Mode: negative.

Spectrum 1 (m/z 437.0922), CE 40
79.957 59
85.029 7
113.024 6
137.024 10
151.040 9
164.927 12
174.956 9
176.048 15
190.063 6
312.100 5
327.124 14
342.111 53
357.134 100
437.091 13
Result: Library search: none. Tentative formulas, best first: C20H21O9S- 0.67. The first would be C20H22O9S as [M-H]-. Under C20H21O9S-: main product ions: 357.134 C20H21O6-, 327.124 C19H19O5-, 174.956 CH3O8S-, 151.040 C8H7O3-, 137.024 C7H5O3-, 113.024 C5H5O3-, 85.029 C4H5O2-. Precursor loses SO3 to 357.134.

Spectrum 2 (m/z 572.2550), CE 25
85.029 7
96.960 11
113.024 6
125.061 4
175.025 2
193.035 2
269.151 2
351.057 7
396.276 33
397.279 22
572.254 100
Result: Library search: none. Formula: undetermined. By mass alone: 113.024 C5H5O3-, 85.029 C4H5O2-. Often a marker: 113.024 (hexuronic acid or hexose fragment); isomers are possible.

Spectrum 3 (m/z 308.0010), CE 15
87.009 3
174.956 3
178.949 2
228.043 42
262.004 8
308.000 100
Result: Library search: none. Tentative formulas, best first: C9H11NO7PS- 0.64. The first would be C9H12NO7PS as [M-H]-. Under C9H11NO7PS-: fragments: 228.043 C9H11NO4P-, 87.009 C3H3O3-. Precursor loses SO3 to 228.043.

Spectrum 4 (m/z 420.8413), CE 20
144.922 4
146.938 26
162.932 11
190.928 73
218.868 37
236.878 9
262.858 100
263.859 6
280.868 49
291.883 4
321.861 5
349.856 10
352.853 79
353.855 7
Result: Reads as inorganic or metal-containing ion.

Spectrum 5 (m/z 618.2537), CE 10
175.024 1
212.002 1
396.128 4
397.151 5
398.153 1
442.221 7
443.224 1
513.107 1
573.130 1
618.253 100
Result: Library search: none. Tentative formulas, best first: C35H40NO7S- 0.15. Precursor loses C6H8O6 to 442.221.

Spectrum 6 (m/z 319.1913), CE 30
273.186 1 C18H25O2- (loss of CH2O2)
275.201 3 C18H27O2- (loss of CO2)
319.191 100 C19H27O4- precursor
Result: Composition C19H27O4-; not identified further.

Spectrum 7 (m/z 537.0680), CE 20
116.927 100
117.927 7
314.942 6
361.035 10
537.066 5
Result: Reads as inorganic or metal-containing ion.

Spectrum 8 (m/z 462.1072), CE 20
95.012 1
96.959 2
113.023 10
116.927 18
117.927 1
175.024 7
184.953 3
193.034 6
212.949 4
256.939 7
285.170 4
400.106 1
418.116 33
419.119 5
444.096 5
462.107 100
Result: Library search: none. Formula: undetermined. Precursor loses H2O to 444.096, CO2 to 418.116.

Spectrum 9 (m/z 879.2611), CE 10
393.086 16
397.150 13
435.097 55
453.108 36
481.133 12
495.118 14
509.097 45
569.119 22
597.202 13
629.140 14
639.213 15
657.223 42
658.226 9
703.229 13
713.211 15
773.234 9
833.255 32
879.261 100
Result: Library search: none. Formula: undetermined. Precursor loses CH2O2 to 833.255, C6H8O6 to 703.229.

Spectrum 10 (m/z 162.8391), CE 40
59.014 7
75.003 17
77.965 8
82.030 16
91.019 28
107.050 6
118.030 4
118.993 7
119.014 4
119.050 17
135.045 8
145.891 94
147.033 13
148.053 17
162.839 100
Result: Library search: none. Formula: undetermined.

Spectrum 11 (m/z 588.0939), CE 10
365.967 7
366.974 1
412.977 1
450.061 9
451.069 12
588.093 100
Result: Reads as inorganic or metal-containing ion. A better scan would help confirm this.

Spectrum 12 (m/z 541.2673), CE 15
193.035 72 C6H9O7-
333.207 35 C20H29O4-
495.260 9 C26H39O9- (loss of CH2O2)
541.265 100 C27H41O11- precursor
Result: Ion formula probably C27H41O11-.

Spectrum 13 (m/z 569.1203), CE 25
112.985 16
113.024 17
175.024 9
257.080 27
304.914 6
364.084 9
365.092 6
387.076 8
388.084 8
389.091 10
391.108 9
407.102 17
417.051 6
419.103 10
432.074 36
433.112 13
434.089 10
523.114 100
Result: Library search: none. Formula: undetermined. Precursor loses CH2O2 to 523.114. By mass alone: 113.024 C5H5O3-. Often a marker: 113.024 (hexuronic acid or hexose fragment); isomers are possible.

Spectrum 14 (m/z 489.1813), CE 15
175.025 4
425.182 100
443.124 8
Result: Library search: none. Tentative formulas, best first: C24H30N2O7P- 0.14.

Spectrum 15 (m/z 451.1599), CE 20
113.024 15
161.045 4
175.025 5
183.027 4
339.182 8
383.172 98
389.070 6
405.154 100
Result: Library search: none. Formula: undetermined. Precursor loses CH2O2 to 405.154. By mass alone: 113.024 C5H5O3-.

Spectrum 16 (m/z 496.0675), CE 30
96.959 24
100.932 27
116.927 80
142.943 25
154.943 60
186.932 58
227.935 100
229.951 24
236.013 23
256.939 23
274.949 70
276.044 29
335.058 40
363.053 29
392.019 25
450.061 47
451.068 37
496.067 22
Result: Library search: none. Formula: undetermined. Precursor loses CH2O2 to 450.061.

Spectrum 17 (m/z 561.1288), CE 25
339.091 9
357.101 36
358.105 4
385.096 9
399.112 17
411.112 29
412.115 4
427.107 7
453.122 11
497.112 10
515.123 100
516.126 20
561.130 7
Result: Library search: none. Tentative formulas, best first: C26H25O14- 0.63. Under C26H25O14-: peaks explained: 515.123 C25H23O12-, 497.112 C25H21O11-, 453.122 C24H21O9-. Precursor loses CH2O2 to 515.123.

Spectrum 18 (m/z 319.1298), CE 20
138.055 5 C7H8NO2-
257.129 100 C15H17N2O2- (loss of CH2O3)
258.133 12
275.140 5 C15H19N2O3- (loss of CO2)
301.119 5 C16H17N2O4- (loss of H2O)
Result: C16H19N2O5-; most likely C16H20N2O5 as [M-H]-. No structure assigned.

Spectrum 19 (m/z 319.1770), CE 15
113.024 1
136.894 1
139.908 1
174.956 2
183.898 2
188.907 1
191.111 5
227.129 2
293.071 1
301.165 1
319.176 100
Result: Ion formula probably C15H27O7-.

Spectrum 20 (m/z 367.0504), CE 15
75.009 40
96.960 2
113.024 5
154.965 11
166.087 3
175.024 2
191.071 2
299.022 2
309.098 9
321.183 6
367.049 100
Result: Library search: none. Tentative formulas, best first: C16H15O8S- 0.74. The first would be C16H16O8S as [M-H]-. Under C16H15O8S-: fragments: 299.022 C12H11O7S-, 191.071 C11H11O3-, 175.024 C6H7O6-, 154.965 C2H3O6S-, 113.024 C5H5O3-, 96.960 HO4S-, 75.009 C2H3O3-.

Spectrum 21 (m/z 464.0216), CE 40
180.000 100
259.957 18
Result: Ion formula probably C16H13F3N3O6S2-.

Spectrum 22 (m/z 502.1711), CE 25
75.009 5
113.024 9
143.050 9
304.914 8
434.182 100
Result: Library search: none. Formula: undetermined. By mass alone: 113.024 C5H5O3-.

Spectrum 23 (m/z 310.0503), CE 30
108.045 10 C6H6NO-
132.045 10 C8H6NO-
133.053 30 C8H7NO-•
134.060 6 C8H8NO-
146.960 5
149.048 49 C8H7NO2-•
150.056 12 C8H8NO2-
166.050 10 C8H8NO3-
174.956 12
181.991 31 C7H4NO3S-
197.015 100 C8H7NO3S-•
198.018 6
212.002 6 C8H6NO4S- (loss of C4H6N2O)
214.017 75 C8H8NO4S- (loss of C4H4N2O)
214.062 15 C11H8N3O2- (loss of CH4O3S)
278.024 93 C11H8N3O4S- (loss of CH4O)
279.027 9
293.047 9
Result: C12H12N3O5S-; most likely C12H13N3O5S as [M-H]-. No structure assigned. Class: Benzene and substituted derivatives. A better scan would help confirm this.

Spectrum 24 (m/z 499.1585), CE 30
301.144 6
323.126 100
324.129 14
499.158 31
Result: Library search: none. Tentative formulas, best first: C21H27N2O12- 0.17. Precursor loses C6H8O6 to 323.126.

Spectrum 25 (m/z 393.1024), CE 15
113.024 1 C5H5O3-
229.018 2 C9H9O5S-
243.033 3 C10H11O5S-
393.102 100 C19H21O7S- precursor
Result: C19H21O7S-; most likely C19H22O7S as [M-H]-. No structure assigned. A better scan would help confirm this.

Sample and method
Source given for the study: Homo sapiens
Dataset: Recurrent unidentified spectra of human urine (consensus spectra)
